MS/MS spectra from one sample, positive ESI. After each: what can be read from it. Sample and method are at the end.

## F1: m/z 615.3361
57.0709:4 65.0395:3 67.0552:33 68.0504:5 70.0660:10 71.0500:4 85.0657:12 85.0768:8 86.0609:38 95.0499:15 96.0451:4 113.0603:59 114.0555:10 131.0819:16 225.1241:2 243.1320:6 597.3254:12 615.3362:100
Low-mass fragments fit 131.0819 C5H11N2O2+, 114.0555 C5H8NO2+, 113.0603 C6H9O2+. Eluted at 2.0 min.

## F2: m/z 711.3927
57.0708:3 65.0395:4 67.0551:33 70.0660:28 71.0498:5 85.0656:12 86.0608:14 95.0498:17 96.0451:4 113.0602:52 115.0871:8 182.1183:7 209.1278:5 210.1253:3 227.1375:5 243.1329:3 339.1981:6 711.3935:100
Low-mass fragments fit 115.0871 C5H11N2O+, 113.0602 C6H9O2+. Eluted at 2.0 min.

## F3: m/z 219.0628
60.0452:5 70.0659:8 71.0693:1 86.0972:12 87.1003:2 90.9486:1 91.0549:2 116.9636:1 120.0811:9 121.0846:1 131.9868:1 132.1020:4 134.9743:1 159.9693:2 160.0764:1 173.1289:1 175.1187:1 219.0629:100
Low-mass fragments fit 91.0549 C7H7+. Eluted at 2.0 min.

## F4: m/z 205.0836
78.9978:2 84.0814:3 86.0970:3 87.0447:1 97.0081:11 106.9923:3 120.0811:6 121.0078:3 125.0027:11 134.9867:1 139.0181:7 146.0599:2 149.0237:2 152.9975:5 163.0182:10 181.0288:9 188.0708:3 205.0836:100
Low-mass fragments fit 146.0599 C9H8NO+, 87.0447 C4H7O2+, 86.0970 C5H12N+, 84.0814 C5H10N+. Eluted at 2.0 min.

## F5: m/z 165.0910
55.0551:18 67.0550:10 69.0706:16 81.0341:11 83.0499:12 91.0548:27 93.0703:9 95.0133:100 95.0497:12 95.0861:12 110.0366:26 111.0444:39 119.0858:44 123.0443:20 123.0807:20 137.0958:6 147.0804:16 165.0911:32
Low-mass fragments fit 147.0804 C10H11O+, 123.0807 C8H11O+, 123.0443 C7H7O2+, 119.0858 C9H11+, 111.0444 C6H7O2+, 95.0861 C7H11+, 95.0497 C6H7O+, 95.0133 C5H3O2+, 93.0703 C7H9+, 91.0548 C7H7+, 81.0341 C5H5O+. Eluted at 2.0 min.

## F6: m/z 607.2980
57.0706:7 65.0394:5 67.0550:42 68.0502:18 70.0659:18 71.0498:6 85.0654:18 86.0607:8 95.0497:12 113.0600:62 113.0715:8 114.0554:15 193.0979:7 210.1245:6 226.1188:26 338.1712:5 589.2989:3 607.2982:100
Low-mass fragments fit 114.0554 C5H8NO2+, 113.0715 C5H9N2O+, 113.0600 C6H9O2+, 95.0497 C6H7O+, 86.0607 C4H8NO+, 85.0654 C5H9O+. Eluted at 2.1 min.

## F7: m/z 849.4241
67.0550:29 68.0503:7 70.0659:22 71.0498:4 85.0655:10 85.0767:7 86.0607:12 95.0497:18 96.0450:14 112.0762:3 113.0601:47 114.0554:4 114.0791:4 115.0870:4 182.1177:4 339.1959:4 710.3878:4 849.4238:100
Low-mass fragments fit 115.0870 C5H11N2O+, 114.0554 C5H8NO2+, 113.0601 C6H9O2+, 112.0762 C6H10NO+, 96.0450 C5H6NO+, 95.0497 C6H7O+, 86.0607 C4H8NO+, 85.0767 C4H9N2+. Eluted at 2.1 min.

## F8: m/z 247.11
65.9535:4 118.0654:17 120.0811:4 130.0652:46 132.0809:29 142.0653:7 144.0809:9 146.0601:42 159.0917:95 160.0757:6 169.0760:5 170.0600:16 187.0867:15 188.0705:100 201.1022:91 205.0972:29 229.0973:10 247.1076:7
No annotation. Eluted at 2.2 min.

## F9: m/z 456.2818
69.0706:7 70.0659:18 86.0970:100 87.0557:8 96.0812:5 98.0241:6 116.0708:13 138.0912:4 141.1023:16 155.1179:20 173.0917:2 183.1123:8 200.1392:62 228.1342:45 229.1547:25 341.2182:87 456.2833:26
Low-mass fragments fit 155.1179 C8H15N2O+, 141.1023 C7H13N2O+, 116.0708 C5H10NO2+, 98.0241 C4H4NO2+, 87.0557 C3H7N2O+, 86.0970 C5H12N+. Eluted at 2.3 min.

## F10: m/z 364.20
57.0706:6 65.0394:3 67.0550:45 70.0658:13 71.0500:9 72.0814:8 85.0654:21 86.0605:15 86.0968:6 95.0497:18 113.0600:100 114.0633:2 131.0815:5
Low-mass fragments fit 113.0600 C6H9O2+, 95.0497 C6H7O+, 86.0968 C5H12N+, 86.0605 C4H8NO+, 85.0654 C5H9O+, 72.0814 C4H10N+. Eluted at 2.3 min.

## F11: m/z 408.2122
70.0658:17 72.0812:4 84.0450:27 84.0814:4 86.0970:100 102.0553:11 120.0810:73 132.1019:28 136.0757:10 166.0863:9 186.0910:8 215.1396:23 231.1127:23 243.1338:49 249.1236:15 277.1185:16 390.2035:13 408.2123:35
Low-mass fragments fit 136.0757 C8H10NO+, 132.1019 C6H14NO2+, 120.0810 C8H10N+, 102.0553 C4H8NO2+, 86.0970 C5H12N+, 84.0450 C4H6NO+. Eluted at 2.3 min.

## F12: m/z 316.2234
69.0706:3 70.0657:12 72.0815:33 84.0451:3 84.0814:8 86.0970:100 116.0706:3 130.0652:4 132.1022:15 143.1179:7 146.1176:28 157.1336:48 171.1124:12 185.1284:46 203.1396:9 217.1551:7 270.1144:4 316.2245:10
Low-mass fragments fit 157.1336 C8H17N2O+, 146.1176 C7H16NO2+, 143.1179 C7H15N2O+, 132.1022 C6H14NO2+, 86.0970 C5H12N+, 84.0814 C5H10N+, 70.0657 C4H8N+. Eluted at 2.3 min.

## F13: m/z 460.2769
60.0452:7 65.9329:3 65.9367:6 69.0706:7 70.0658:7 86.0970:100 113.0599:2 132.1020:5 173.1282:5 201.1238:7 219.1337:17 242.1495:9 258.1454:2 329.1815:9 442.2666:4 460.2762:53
Low-mass fragments fit 132.1020 C6H14NO2+, 86.0970 C5H12N+. Eluted at 2.3 min.

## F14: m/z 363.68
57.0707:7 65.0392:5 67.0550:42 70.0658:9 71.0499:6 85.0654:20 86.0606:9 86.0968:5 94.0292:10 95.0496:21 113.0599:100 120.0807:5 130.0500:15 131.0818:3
Low-mass fragments fit 130.0500 C5H8NO3+, 113.0599 C6H9O2+, 95.0496 C6H7O+, 94.0292 C5H4NO+, 86.0968 C5H12N+, 86.0606 C4H8NO+, 85.0654 C5H9O+. Eluted at 2.3 min.

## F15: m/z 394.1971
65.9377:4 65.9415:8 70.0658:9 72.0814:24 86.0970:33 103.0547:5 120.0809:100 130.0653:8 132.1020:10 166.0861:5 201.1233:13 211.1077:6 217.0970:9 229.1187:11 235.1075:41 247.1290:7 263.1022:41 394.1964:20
Low-mass fragments fit 132.1020 C6H14NO2+, 130.0653 C9H8N+, 120.0809 C8H10N+, 86.0970 C5H12N+. Eluted at 2.3 min.

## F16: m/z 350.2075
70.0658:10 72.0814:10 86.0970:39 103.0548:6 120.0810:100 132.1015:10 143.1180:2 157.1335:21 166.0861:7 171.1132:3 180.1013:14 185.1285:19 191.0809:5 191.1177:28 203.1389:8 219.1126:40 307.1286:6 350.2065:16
Low-mass fragments fit 157.1335 C8H17N2O+, 120.0810 C8H10N+, 103.0548 C8H7+, 86.0970 C5H12N+, 72.0814 C4H10N+. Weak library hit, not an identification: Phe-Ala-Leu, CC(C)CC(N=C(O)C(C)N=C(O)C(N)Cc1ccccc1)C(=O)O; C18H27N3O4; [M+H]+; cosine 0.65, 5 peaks. Eluted at 2.4 min.

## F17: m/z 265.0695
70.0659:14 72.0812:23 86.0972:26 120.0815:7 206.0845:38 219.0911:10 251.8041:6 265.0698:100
Low-mass fragments fit 72.0812 C4H10N+. Eluted at 2.4 min.

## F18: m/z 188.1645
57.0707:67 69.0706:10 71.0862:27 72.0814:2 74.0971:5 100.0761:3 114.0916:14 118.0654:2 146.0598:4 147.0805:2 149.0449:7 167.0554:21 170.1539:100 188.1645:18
Low-mass fragments fit 170.1539 C10H20NO+, 114.0916 C6H12NO+. Eluted at 2.4 min.

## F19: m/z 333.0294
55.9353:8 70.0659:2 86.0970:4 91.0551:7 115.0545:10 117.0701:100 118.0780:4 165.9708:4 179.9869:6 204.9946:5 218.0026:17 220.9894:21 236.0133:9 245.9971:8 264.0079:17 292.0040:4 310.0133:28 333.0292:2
Low-mass fragments fit 117.0701 C9H9+, 115.0545 C9H7+. Eluted at 2.5 min.

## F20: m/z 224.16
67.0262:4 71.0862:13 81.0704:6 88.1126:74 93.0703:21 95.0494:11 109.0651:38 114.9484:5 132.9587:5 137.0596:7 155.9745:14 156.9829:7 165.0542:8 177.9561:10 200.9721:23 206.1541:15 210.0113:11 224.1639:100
Low-mass fragments fit 88.1126 C5H14N+. Eluted at 2.5 min.

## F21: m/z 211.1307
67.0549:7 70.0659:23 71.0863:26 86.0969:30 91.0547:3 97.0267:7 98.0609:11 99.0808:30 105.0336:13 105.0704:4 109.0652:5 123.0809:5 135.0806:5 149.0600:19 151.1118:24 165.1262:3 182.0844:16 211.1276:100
Low-mass fragments fit 135.0806 C9H11O+, 99.0808 C6H11O+, 86.0969 C5H12N+. Eluted at 2.5 min.

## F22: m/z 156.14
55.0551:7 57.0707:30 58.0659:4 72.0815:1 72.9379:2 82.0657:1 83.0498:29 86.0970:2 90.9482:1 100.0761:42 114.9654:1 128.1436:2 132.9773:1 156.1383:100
Low-mass fragments fit 100.0761 C5H10NO+, 86.0970 C5H12N+, 83.0498 C5H7O+. Eluted at 2.6 min.

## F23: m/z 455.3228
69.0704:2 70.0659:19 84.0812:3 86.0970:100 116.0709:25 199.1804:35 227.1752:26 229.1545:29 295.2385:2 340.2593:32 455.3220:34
Low-mass fragments fit 116.0709 C5H10NO2+, 86.0970 C5H12N+. Eluted at 2.6 min.

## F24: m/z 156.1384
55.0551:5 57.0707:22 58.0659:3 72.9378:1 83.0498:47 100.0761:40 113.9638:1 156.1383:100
Low-mass fragments fit 100.0761 C5H10NO+, 83.0498 C5H7O+. Eluted at 2.6 min.

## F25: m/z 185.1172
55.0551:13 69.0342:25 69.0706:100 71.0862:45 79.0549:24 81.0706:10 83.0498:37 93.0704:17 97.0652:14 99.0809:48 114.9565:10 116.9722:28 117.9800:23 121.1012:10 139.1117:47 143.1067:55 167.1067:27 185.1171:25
Low-mass fragments fit 143.1067 C8H15O2+, 139.1117 C9H15O+, 121.1012 C9H13+, 99.0809 C6H11O+, 97.0652 C6H9O+, 93.0704 C7H9+, 83.0498 C5H7O+. Eluted at 2.6 min.

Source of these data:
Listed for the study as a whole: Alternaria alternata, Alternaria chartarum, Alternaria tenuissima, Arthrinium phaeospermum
Instrument: Q Exactive Plus
Study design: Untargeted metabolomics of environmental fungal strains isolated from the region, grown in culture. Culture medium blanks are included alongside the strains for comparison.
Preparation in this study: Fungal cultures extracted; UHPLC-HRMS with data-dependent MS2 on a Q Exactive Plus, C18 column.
Method: UHPLC-HRMS ddMS2 C18 Q Exactive Plus
Title: environmental fungi dataset 01
Tags: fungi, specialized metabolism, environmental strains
